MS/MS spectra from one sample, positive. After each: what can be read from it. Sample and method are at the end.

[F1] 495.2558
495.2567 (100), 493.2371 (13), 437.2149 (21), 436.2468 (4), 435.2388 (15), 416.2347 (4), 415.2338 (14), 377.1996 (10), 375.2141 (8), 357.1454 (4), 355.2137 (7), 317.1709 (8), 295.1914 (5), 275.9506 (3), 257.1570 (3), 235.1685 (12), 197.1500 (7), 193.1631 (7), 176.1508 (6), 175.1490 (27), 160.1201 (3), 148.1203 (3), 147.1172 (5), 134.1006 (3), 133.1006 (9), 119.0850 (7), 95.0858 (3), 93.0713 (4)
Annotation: Best ion formula, uncertain: C24H40NaO9+. This scan alone may not settle the call. RT = 318 s

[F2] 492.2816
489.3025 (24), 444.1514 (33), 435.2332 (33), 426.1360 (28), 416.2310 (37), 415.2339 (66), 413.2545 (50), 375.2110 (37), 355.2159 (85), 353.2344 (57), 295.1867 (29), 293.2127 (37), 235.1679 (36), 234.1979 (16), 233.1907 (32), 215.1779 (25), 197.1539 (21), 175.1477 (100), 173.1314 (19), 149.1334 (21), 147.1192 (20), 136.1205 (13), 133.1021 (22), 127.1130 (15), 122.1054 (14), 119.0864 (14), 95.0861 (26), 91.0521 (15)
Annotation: Best ion formula, uncertain: C30H36F2N3O+. This scan alone may not settle the call. RT = 319 s.
Fragment ions: 95.0861 C7H11+ | 119.0864 C6H12FO+ | 149.1334 C8H18FO+ | 173.1314 C13H17+ | 175.1477 C13H19+ | 215.1779 C16H23+ | 233.1907 C16H25O+ | 234.1979 C11H25FN3O+ | 235.1679 C13H21N3O+• | 375.2110 C26H28FO+ | 416.2310 C29H30F2+•

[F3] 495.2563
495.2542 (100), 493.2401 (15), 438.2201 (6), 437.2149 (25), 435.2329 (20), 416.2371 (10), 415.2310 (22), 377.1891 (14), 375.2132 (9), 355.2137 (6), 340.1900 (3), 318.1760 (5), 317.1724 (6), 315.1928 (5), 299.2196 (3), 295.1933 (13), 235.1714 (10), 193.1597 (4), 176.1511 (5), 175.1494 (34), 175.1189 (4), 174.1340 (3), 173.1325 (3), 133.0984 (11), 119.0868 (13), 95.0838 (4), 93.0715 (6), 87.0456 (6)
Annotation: Best ion formula, uncertain: C24H40NaO9+. This scan alone may not settle the call. RT = 319 s

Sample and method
Species: Homo sapiens
Mass spectrometer: maXis impact HD
Extract: 90% ethanol-water
Method: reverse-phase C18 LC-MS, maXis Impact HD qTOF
Material: stool (fecal swab)
Title: American Gut Phase 1 - Metabolomics
Repository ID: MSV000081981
